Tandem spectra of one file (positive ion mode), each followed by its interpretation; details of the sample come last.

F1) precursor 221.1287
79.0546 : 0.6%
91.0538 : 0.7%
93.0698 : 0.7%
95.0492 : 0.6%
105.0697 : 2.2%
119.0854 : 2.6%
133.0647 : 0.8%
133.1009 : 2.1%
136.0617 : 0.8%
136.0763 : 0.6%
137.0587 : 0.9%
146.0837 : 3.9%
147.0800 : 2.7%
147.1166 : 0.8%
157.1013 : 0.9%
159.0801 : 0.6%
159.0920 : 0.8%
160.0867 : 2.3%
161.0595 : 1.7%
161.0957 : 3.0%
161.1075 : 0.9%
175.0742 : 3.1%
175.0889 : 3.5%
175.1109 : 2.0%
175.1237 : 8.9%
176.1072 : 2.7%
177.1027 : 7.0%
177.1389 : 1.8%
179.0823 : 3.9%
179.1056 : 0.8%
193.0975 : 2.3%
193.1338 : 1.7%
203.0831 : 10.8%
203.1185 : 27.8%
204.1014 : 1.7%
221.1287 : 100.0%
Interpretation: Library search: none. Formula: undetermined. Low-mass fragments fit 160.0867 C9H10N3+, 119.0854 C9H11+, 105.0697 C8H9+. RT 131 s.

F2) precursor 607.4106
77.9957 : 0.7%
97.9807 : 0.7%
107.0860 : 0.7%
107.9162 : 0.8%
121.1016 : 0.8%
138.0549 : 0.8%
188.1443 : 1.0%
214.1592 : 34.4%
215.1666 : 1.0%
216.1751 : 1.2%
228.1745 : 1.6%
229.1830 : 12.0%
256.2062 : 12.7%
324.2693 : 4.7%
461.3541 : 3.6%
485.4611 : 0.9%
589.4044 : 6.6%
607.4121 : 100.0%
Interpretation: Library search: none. Formula: undetermined. RT 510 s.

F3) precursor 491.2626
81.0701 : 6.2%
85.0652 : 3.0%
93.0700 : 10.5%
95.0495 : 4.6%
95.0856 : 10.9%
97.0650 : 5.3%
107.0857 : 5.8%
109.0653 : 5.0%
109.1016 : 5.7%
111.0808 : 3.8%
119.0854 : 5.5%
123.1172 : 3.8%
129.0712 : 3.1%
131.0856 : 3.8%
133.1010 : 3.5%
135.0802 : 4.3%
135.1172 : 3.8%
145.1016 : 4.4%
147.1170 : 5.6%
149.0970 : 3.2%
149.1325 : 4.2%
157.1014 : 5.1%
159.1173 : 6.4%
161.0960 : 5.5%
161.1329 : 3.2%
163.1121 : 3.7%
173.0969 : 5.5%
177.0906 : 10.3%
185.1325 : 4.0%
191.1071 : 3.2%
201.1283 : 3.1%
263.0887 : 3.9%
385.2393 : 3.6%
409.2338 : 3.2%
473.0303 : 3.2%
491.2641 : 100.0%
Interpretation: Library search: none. Formula: undetermined. Low-mass fragments fit 163.1121 C11H15O+, 161.1329 C12H17+, 159.1173 C12H15+, 149.1325 C11H17+, 147.1170 C11H15+, 135.1172 C10H15+, 131.0856 C10H11+, 123.1172 C9H15+, 119.0854 C9H11+, 111.0808 C7H11O+, 109.1016 C8H13+, 109.0653 C7H9O+, 107.0857 C8H11+, 97.0650 C6H9O+, 95.0856 C7H11+, 95.0495 C6H7O+, 93.0700 C7H9+, 85.0652 C5H9O+, 81.0701 C6H9+. RT 489 s.

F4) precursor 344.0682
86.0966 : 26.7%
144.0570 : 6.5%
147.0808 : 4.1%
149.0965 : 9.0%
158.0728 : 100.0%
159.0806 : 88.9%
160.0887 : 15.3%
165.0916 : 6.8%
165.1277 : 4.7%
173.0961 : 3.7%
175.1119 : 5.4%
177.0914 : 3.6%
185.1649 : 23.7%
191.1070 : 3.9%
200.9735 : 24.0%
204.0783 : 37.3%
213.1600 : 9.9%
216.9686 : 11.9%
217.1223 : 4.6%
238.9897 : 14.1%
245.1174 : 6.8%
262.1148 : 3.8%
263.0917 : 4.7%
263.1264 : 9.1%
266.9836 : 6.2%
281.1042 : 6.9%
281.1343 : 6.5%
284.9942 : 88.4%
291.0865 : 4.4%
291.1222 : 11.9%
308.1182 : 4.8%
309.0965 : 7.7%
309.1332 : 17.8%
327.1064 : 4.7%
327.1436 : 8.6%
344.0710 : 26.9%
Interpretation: Likely calcium adduct ion: CaC9H22NO8S+. Estimated probability 0.66. RT 263 s.

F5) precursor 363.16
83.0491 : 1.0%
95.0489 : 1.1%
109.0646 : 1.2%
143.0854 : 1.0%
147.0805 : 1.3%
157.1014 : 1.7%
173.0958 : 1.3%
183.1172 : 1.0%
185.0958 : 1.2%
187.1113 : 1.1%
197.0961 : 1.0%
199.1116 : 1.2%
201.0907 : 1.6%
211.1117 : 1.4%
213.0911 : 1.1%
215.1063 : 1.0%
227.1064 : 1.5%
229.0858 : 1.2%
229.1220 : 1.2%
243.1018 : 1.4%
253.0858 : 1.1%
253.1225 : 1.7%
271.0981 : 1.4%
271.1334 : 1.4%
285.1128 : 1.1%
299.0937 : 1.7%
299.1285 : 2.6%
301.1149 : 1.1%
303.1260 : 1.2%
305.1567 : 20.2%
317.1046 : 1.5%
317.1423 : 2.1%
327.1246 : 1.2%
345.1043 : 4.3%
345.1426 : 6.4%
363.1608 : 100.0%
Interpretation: Likely calcium adduct ion: CaC16H32O4Cl+. Estimated probability 0.53. RT 200 s.

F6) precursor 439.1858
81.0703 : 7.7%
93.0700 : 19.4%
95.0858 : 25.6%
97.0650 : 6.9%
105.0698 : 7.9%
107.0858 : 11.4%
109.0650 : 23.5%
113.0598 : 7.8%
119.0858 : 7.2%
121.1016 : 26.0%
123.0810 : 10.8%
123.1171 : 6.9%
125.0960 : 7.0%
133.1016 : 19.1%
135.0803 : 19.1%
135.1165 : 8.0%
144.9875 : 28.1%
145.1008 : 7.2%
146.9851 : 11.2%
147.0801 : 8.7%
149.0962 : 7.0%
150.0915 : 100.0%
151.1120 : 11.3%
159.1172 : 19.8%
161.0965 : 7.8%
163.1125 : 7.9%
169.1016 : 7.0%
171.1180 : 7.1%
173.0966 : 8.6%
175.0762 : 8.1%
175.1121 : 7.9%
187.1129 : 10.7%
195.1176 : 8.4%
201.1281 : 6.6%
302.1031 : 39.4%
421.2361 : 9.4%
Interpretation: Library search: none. Formula: undetermined. Low-mass fragments fit 169.1016 C13H13+, 163.1125 C11H15O+, 159.1172 C12H15+, 151.1120 C10H15O+, 150.0915 C9H12NO+, 149.0962 C10H13O+, 135.1165 C10H15+, 135.0803 C9H11O+, 125.0960 C8H13O+, 123.1171 C9H15+, 123.0810 C8H11O+, 121.1016 C9H13+, 119.0858 C9H11+, 113.0598 C6H9O2+, 109.0650 C7H9O+, 107.0858 C8H11+, 105.0698 C8H9+, 97.0650 C6H9O+, 95.0858 C7H11+, 93.0700 C7H9+, 81.0703 C6H9+. RT 461 s.

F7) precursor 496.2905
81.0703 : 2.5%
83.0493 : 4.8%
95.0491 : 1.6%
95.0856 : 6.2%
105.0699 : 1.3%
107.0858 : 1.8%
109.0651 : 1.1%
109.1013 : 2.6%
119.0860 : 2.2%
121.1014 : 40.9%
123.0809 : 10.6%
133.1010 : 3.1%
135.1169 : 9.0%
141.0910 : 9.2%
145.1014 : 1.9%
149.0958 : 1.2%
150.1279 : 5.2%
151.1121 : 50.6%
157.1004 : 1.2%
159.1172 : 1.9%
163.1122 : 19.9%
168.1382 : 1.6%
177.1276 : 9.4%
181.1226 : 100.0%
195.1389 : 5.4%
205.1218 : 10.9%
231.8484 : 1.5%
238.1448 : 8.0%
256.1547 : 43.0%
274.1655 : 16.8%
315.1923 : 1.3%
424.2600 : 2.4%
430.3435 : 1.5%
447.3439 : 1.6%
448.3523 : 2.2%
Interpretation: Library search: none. Formula: undetermined. Low-mass fragments fit 163.1122 C11H15O+, 151.1121 C10H15O+, 150.1279 C10H16N+, 141.0910 C8H13O2+, 135.1169 C10H15+, 123.0809 C8H11O+, 121.1014 C9H13+, 95.0856 C7H11+. RT 531 s.

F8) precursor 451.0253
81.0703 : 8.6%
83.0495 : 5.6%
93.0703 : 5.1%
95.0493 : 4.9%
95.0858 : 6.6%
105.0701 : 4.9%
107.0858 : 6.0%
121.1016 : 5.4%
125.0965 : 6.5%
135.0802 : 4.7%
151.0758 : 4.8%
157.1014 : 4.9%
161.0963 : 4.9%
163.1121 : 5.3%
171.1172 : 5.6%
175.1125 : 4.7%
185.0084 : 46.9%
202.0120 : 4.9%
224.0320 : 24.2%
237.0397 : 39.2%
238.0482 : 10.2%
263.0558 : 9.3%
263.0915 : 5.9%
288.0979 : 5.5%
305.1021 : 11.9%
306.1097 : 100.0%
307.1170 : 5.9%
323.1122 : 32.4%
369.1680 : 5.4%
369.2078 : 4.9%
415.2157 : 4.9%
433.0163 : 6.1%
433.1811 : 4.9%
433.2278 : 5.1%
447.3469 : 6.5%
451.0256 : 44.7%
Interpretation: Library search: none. Formula: undetermined. Low-mass fragments fit 171.1172 C13H15+, 163.1121 C11H15O+, 125.0965 C8H13O+, 121.1016 C9H13+, 107.0858 C8H11+, 95.0858 C7H11+, 93.0703 C7H9+, 83.0495 C5H7O+, 81.0703 C6H9+. RT 405 s.

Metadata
Source given for the study: environmental samples
Acquired on: Q Exactive
This injection: material: seawater dissolved organic matter; latitude and longitude as deposited: 34.85 N, 121.50 W; extract: PPL solid-phase extraction, methanol elution; method: C18 reverse phase, positive ESI, Q Exactive
Project: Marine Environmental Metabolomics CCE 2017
